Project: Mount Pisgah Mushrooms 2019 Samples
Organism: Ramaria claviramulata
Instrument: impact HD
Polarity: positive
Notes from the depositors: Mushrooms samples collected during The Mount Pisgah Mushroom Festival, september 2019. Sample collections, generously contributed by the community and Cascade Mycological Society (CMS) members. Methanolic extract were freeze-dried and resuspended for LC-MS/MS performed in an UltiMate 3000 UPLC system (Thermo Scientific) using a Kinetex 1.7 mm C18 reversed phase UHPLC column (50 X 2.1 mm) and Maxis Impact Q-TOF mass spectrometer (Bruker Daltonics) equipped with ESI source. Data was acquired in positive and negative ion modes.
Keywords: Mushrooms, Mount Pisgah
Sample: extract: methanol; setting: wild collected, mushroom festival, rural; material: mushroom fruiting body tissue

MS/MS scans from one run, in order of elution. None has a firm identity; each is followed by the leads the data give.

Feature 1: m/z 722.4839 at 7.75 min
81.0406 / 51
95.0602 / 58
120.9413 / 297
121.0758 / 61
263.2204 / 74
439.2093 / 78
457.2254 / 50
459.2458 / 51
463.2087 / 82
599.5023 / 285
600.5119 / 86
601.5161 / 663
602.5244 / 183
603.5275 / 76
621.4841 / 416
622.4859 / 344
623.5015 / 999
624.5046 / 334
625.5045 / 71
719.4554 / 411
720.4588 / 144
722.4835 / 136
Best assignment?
Tentatively the lipid PA 36:3 (C39H71O8P, [M+Na]+). What was isolated is the M+1 isotope of that ion.

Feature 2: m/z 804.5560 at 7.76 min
86.0686 / 100
132.0768 / 81
146.9595 / 924
164.9707 / 36
184.0541 / 45
263.2269 / 41
465.2327 / 50
575.5032 / 66
599.5054 / 359 (C39H67O4+)
600.5082 / 123
621.4860 / 999
622.4898 / 464
623.4965 / 76
717.4465 / 75 (C39H67NaO8P+)
739.4261 / 63
745.4810 / 710 (C41H71NaO8P+)
746.4832 / 307
747.4826 / 113
763.4284 / 36
765.4422 / 97
802.6180 / 34
804.5540 / 878 (C44H80NNaO8P+ precursor)
Annotation?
Best ion formula, uncertain: C44H80NNaO8P+. This ion alone may not settle the call.

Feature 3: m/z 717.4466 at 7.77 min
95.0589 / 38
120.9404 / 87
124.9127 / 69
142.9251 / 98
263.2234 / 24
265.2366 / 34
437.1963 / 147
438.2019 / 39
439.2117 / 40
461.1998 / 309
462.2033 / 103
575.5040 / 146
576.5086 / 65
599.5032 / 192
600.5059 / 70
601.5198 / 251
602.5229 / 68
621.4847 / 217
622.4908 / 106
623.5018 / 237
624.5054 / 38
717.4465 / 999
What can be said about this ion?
Best ion formula, uncertain: C39H67NaO8P+. A better scan would help confirm this.

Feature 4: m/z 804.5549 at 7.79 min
86.0678 / 115
132.0783 / 113 (C7H11NNa+)
146.9599 / 861
147.9609 / 37
164.9725 / 58
184.0518 / 43
263.2233 / 39
465.2383 / 37
575.5070 / 69
599.5030 / 363
600.4545 / 38
600.5079 / 146
621.4862 / 999
622.4877 / 453
623.4900 / 131
717.4459 / 89 (C39H67NaO8P+)
745.4818 / 803 (C41H71NaO8P+)
746.4839 / 402 (C41H72NaO8P+•)
747.4893 / 85
765.4428 / 100
766.4424 / 47
804.5554 / 864 (C44H80NNaO8P+ precursor)
Identity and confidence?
Tentatively the lipid PC 36:4 (C44H80NO8P, [M+Na]+). This ion alone may not settle the call.

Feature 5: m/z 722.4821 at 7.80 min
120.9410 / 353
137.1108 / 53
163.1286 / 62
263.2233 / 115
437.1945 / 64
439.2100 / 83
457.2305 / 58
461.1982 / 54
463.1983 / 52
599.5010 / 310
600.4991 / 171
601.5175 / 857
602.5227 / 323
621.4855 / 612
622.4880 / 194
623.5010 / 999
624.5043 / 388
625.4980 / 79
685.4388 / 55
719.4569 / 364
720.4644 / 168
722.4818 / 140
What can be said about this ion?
Tentatively the lipid PA 36:3 (C39H71O8P, [M+Na]+). What was isolated is the M+1 isotope of that ion.

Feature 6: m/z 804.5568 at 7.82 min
86.0670 / 73
132.0789 / 106 (C7H11NNa+)
146.9596 / 814
164.9708 / 46 (C5H3NaO3P+)
263.2248 / 48
461.2019 / 39
465.2346 / 87
575.5052 / 121 (C37H67O4+)
599.5059 / 298
600.5059 / 128 (C33H72NNaO4P+)
601.5092 / 41
621.4850 / 999
622.4889 / 434
623.4962 / 91
624.5045 / 40
717.4468 / 79 (C39H67NaO8P+)
745.4789 / 784 (C41H71NaO8P+)
746.4852 / 355
747.4943 / 74 (C41H73NaO8P+)
765.4448 / 85
766.4442 / 63
804.5545 / 907 (C44H80NNaO8P+ precursor)
What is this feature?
Best ion formula, uncertain: C44H80NNaO8P+. This ion alone may not settle the call.

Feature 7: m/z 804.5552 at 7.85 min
86.0678 / 122
132.0787 / 166 (C7H11NNa+)
146.9591 / 813
263.2275 / 40
461.1974 / 66
465.2305 / 54
502.3336 / 34
575.4998 / 77 (C35H68NaO4+)
599.5027 / 344
600.5090 / 194
601.5106 / 71
621.4851 / 968
622.4901 / 462
623.4958 / 149
717.4434 / 82 (C39H67NaO8P+)
745.4811 / 719 (C41H71NaO8P+)
746.4843 / 479 (C41H72NaO8P+•)
747.4807 / 82
765.4442 / 140
766.4495 / 72
801.6031 / 44
804.5555 / 999 (C44H80NNaO8P+ precursor)
Best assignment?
Best ion formula, uncertain: C44H80NNaO8P+. This ion alone may not settle the call.

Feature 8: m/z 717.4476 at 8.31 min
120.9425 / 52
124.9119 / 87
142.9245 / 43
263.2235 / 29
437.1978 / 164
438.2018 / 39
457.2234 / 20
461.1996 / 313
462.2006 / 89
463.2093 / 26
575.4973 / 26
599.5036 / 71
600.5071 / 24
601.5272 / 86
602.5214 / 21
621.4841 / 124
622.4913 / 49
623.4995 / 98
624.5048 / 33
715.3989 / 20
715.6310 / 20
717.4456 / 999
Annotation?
Best ion formula, uncertain: C39H67NaO8P+. A better scan would help confirm this.
